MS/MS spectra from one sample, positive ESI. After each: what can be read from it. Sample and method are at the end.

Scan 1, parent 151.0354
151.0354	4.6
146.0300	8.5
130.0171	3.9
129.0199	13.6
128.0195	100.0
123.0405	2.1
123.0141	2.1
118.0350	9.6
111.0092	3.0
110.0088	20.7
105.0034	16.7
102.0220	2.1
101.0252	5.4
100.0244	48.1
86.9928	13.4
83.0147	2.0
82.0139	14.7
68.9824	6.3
Probably not a sample metabolite as such: magnesium adduct ion, MgC5H7N2O2+. Confidence 0.79. It comes off at 248 s.

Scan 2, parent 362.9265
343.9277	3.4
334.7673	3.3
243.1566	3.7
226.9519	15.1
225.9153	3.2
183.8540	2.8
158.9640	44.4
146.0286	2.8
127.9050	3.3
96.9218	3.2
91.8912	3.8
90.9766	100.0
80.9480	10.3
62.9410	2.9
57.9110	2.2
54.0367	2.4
Reads as inorganic or metal-containing ion. Confidence 0.80. It comes off at 250 s.

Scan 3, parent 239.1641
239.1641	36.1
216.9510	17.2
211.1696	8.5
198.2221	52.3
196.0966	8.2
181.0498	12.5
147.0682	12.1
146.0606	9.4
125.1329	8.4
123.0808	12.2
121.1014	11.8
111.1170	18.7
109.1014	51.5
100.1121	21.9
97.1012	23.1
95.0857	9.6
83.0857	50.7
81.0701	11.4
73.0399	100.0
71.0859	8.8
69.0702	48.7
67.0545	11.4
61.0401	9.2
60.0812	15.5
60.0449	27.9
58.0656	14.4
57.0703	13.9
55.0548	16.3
Ion formula C14H23O3+; adduct and structure open. This scan alone may not settle the call. It comes off at 251 s.

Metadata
Sample origin: Homo sapiens
MS platform: Q Exactive
Study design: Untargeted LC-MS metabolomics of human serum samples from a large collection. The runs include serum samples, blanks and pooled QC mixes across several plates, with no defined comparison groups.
Material: serum
Project: U19 T1000 Serum Untargeted Metabolomics
